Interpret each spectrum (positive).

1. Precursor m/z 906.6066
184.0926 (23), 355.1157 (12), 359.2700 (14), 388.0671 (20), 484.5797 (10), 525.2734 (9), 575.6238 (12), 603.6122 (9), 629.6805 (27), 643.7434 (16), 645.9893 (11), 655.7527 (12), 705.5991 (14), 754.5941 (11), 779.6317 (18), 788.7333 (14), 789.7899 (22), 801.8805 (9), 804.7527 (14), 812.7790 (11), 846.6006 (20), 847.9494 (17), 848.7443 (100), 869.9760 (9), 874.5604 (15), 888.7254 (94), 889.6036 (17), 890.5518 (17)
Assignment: Tentative composition C47H89NO13P+. Another ion of the same compound would help confirm this. Some main peaks are unassigned, so the spectrum may be mixed. It comes off at 3097 s.

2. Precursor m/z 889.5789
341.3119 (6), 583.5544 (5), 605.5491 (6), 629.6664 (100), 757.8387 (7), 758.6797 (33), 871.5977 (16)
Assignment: Tentative composition C47H86O13P+. Another ion of the same compound would help confirm this. Some main peaks are unassigned, so the spectrum may be mixed. It comes off at 3098 s.

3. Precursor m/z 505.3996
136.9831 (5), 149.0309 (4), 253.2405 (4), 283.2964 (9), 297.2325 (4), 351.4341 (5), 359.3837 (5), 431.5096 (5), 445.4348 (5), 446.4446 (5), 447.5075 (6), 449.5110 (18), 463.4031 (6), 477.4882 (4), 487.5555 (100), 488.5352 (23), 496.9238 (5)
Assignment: Tentative composition C30H53N2O4+. A better scan would help confirm this. Some main peaks are unassigned, so the spectrum may be mixed. It comes off at 3101 s.

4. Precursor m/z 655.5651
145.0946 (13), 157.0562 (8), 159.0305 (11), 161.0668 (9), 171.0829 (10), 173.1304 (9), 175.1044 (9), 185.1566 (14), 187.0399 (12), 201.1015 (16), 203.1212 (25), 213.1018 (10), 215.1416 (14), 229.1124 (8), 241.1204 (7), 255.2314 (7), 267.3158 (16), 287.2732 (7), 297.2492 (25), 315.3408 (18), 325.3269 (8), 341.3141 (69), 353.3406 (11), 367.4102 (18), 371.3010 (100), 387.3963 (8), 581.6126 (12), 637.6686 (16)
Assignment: Composition C43H75O4+; not identified further. A better scan would help confirm this. Some main peaks are unassigned, so the spectrum may be mixed. It comes off at 3107 s.

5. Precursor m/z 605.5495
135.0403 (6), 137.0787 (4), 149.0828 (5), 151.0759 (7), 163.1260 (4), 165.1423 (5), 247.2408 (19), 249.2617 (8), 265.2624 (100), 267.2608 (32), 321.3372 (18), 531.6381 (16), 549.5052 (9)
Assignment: Tentative composition C39H73O4+. It comes off at 3111 s.

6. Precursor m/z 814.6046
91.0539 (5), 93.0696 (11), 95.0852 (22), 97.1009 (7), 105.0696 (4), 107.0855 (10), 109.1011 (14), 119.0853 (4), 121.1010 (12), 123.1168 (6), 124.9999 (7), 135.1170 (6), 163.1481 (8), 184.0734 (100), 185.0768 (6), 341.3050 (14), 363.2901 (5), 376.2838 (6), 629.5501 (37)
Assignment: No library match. Formula: undetermined. Low-mass fragments fit 163.1481 C12H19+, 135.1170 C10H15+, 123.1168 C9H15+, 121.1010 C9H13+, 109.1011 C8H13+, 107.0855 C8H11+, 97.1009 C7H13+, 95.0852 C7H11+, 93.0696 C7H9+, 91.0539 C7H7+. It comes off at 3113 s.

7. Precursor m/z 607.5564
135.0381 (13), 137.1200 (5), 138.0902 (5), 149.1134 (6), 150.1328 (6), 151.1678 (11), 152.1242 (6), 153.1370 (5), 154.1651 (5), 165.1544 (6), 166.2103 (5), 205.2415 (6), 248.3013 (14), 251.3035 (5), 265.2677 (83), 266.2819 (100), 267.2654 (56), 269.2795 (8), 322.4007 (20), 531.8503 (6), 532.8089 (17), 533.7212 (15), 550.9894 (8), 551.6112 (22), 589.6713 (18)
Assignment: Tentative composition C39H73O4+. The selected precursor is its M+2 isotope peak. It comes off at 3120 s.

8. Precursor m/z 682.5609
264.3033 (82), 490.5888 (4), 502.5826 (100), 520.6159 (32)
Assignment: Composition C40H76NO7+; not identified further. A better scan would help confirm this. Some main peaks are unassigned, so the spectrum may be mixed. It comes off at 3128 s.

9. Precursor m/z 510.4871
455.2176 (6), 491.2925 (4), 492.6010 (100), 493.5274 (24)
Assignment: Tentative composition C32H64NO3+. A better scan would help confirm this. Some main peaks are unassigned, so the spectrum may be mixed. It comes off at 3132 s.

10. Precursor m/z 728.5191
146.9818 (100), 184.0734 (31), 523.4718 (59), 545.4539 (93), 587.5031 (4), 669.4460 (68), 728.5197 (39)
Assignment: C38H76NNaO8P+; most likely C38H76NO8P as [M+Na]+. No structure assigned. Class: Glycerophospholipids. It comes off at 3158 s.
Assigned peaks: 728.5197: C38H76NNaO8P+ precursor; 669.4460: C35H67NaO8P+ (C3H9N lost); 146.9818: C2H5NaO4P+

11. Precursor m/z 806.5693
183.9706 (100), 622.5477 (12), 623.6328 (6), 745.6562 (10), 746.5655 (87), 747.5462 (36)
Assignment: Tentative composition C46H81NO8P+. A better scan would help confirm this. Some main peaks are unassigned, so the spectrum may be mixed. It comes off at 3228 s.

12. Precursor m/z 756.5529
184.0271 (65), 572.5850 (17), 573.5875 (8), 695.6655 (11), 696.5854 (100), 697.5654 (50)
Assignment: Tentative composition C42H79NO8P+. A better scan would help confirm this. It comes off at 3229 s.

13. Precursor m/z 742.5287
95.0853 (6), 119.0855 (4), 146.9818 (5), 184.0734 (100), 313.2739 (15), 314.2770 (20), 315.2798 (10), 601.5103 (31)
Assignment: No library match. Formula: undetermined. Mass differences fit C2H8NO4P to 601.5103. Low-mass fragments fit 95.0853 C7H11+. It comes off at 3232 s.

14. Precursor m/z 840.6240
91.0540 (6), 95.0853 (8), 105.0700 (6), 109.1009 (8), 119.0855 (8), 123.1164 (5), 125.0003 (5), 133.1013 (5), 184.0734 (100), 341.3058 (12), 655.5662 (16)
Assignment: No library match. Formula: undetermined. Low-mass fragments fit 133.1013 C10H13+, 123.1164 C9H15+, 119.0855 C9H11+, 109.1009 C8H13+, 105.0700 C8H9+, 95.0853 C7H11+, 91.0540 C7H7+. It comes off at 3238 s.

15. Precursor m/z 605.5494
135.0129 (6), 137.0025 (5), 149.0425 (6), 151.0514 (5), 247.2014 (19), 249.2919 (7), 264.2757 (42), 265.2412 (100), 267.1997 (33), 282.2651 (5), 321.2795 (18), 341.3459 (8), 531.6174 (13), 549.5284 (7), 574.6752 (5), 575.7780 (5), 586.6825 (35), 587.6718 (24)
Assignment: Composition C39H73O4+; not identified further. A better scan would help confirm this. Some main peaks are unassigned, so the spectrum may be mixed. It comes off at 3244 s.

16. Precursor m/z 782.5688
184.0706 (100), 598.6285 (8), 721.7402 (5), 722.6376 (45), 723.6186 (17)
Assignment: Composition C44H81NO8P+; not identified further. It comes off at 3270 s.

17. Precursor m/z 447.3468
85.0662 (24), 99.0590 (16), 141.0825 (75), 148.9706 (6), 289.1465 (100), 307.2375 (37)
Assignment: Tentative composition C28H47O4+. A better scan would help confirm this. Some main peaks are unassigned, so the spectrum may be mixed. It comes off at 3273 s.

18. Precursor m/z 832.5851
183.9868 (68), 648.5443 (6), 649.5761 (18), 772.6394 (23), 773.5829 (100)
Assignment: Tentative composition C48H83NO8P+. A better scan would help confirm this. It comes off at 3278 s.
Assigned peaks: 773.5829: C47H82O6P+ (CHNO2 lost); 649.5761: C41H77O5+

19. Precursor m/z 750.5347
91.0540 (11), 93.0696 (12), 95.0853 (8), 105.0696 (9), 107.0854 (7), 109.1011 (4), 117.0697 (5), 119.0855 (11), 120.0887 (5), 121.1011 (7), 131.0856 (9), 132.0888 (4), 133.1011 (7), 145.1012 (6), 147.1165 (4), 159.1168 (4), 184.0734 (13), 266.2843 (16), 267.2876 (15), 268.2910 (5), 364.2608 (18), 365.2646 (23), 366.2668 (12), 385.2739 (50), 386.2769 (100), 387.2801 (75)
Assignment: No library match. Formula: undetermined. Low-mass fragments fit 145.1012 C11H13+, 133.1011 C10H13+, 131.0856 C10H11+, 121.1011 C9H13+, 119.0855 C9H11+, 117.0697 C9H9+, 107.0854 C8H11+, 105.0696 C8H9+, 95.0853 C7H11+, 93.0696 C7H9+, 91.0540 C7H7+. It comes off at 3290 s.

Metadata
Organism: Homo sapiens
Instrument: LTQ Orbitrap Velos
Preparation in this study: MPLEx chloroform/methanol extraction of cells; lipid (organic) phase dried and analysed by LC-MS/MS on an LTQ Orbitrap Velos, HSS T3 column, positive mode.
Time: 48 h
Material: primary lung fibroblasts
Treatment: mock infection (no virus)
Method: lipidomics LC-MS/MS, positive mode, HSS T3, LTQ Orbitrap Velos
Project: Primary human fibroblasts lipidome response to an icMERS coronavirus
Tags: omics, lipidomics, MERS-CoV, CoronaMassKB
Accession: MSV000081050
